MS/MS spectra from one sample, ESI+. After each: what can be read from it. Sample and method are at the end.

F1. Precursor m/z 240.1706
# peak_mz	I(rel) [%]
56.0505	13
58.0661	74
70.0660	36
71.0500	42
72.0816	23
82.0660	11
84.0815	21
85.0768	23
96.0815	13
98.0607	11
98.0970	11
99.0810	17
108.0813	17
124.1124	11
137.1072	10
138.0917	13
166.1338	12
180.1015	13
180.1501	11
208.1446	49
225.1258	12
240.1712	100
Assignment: Ion formula probably C12H22N3O2+. This ion alone may not settle the call. The spectrum may be mixed. Elutes at 841 s. Collision energy 40.
Peak assignments: 56.0505 C3H6N+ | 58.0661 C3H8N+ | 70.0660 C4H8N+ | 71.0500 C4H7O+ | 72.0816 C4H10N+ | 82.0660 C5H8N+ | 84.0815 C5H10N+ | 85.0768 C4H9N2+ | 96.0815 C6H10N+ | 98.0607 C5H8NO+ | 98.0970 C6H12N+ | 99.0810 C6H11O+ | 108.0813 C7H10N+ | 124.1124 C8H14N+ | 137.1072 C8H13N2+ | 138.0917 C8H12NO+ | 166.1338 C9H16N3+ (C3H6O2 lost) | 180.1501 C10H18N3+ (C2H4O2 lost) | 208.1446 C11H18N3O+ (CH4O lost) | 240.1712 C12H22N3O2+ (precursor)

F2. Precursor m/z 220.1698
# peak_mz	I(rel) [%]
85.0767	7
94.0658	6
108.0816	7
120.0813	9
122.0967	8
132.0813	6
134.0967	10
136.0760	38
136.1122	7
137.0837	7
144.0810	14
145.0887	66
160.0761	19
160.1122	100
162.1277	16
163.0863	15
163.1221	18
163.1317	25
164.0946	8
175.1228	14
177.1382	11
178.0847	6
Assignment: Low-mass fragments fit 136.1122 C9H14N+, 132.0813 C9H10N+, 108.0816 C7H10N+, 94.0658 C6H8N+. No formula scored well. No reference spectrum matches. The spectrum may be mixed. Elutes at 841 s. Collision energy 40.

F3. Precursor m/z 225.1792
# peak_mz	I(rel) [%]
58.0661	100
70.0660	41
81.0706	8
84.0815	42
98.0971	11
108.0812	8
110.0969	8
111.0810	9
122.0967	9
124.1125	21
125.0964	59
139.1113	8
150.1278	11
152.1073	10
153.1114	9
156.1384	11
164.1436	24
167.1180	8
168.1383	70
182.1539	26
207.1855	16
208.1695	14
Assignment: No formula scored well. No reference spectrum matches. The spectrum may be mixed. Elutes at 841 s. Collision energy 40.

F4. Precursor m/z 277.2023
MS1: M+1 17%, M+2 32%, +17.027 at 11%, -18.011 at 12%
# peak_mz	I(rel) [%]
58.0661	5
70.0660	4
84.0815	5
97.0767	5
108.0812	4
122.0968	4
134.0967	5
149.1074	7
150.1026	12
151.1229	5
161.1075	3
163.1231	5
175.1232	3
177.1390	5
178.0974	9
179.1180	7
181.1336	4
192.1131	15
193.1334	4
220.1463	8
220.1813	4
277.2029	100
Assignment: Low-mass fragments fit 108.0812 C7H10N+, 97.0767 C5H9N2+, 84.0815 C5H10N+, 70.0660 C4H8N+. Commonly read as 84.0815 (lysine or pipecolate immonium), 70.0660 (proline immonium), though other structures fit. No formula scored well. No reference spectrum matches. Elutes at 842 s. Collision energy 40.

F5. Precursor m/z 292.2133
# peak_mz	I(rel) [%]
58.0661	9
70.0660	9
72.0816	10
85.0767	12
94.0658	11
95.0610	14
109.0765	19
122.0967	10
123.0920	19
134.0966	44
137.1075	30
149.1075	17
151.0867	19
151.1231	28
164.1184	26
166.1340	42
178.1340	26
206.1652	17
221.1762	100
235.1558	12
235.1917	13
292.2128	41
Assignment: Low-mass fragments fit 137.1075 C8H13N2+, 123.0920 C7H11N2+, 109.0765 C6H9N2+, 95.0610 C5H7N2+, 85.0767 C4H9N2+, 72.0816 C4H10N+, 70.0660 C4H8N+. No formula scored well. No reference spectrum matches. The spectrum may be mixed. Elutes at 842 s. Collision energy 40.

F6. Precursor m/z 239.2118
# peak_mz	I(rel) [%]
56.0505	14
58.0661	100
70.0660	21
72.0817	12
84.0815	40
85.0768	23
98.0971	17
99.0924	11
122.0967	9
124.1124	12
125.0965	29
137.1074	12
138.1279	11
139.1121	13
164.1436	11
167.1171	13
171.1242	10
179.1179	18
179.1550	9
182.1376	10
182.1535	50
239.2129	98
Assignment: Low-mass fragments fit 138.1279 C9H16N+, 125.0965 C8H13O+, 124.1124 C8H14N+, 99.0924 C5H11N2+, 98.0971 C6H12N+, 85.0768 C4H9N2+, 84.0815 C5H10N+, 72.0817 C4H10N+, 70.0660 C4H8N+. Commonly read as 84.0815 (lysine or pipecolate immonium), 70.0660 (proline immonium), though other structures fit. No formula scored well. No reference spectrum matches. The spectrum may be mixed. Elutes at 842 s. Collision energy 40.

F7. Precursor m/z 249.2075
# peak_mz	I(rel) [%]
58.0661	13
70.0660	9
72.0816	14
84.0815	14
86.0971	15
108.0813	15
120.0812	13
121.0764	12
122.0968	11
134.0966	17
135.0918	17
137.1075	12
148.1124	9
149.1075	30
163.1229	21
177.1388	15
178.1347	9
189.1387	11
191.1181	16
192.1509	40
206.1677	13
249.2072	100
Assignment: Low-mass fragments fit 148.1124 C10H14N+, 137.1075 C8H13N2+, 121.0764 C7H9N2+, 108.0813 C7H10N+, 86.0971 C5H12N+, 84.0815 C5H10N+, 72.0816 C4H10N+, 70.0660 C4H8N+. Commonly read as 86.0971 (leucine or isoleucine immonium), 84.0815 (lysine or pipecolate immonium), 70.0660 (proline immonium), though other structures fit. No formula scored well. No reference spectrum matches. The spectrum may be mixed. Elutes at 842 s. Collision energy 40.

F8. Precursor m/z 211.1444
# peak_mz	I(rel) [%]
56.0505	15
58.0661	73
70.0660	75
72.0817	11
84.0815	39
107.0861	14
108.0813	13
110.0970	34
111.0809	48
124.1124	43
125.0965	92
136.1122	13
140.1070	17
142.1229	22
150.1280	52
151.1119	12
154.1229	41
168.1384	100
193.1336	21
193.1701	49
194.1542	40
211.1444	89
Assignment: Likely formula C11H18N2O2 ([M+H]+, ion C11H19N2O2+). The spectrum may be mixed. Elutes at 842 s. Collision energy 40.
Peak assignments: 56.0505 C3H6N+ | 58.0661 C3H8N+ | 70.0660 C4H8N+ | 72.0817 C4H10N+ | 84.0815 C5H10N+ | 107.0861 C8H11+ | 108.0813 C7H10N+ | 110.0970 C7H12N+ | 111.0809 C7H11O+ | 124.1124 C8H14N+ (C3H5NO2 lost) | 125.0965 C8H13O+ (C3H6N2O lost) | 136.1122 C9H14N+ (C2H5NO2 lost) | 140.1070 C8H14NO+ (C3H5NO lost) | 142.1229 C8H16NO+ (C3H3NO lost) | 150.1280 C10H16N+ (CH3NO2 lost) | 151.1119 C10H15O+ (CH4N2O lost) | 154.1229 C9H16NO+ (C2H3NO lost) | 168.1384 C10H18NO+ (HNCO lost) | 193.1336 C11H17N2O+ (H2O lost) | 211.1444 C11H19N2O2+ (precursor)

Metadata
Source: Mus musculus
MS platform: Thermo Q Exactive Plus Orbitrap
Genotype: Fgf21 floxed control (wild type)
Method: positive ion mode, reversed phase C18
Treatment: transverse aortic constriction
Time: 8 weeks post-surgery
Material: heart
Sample: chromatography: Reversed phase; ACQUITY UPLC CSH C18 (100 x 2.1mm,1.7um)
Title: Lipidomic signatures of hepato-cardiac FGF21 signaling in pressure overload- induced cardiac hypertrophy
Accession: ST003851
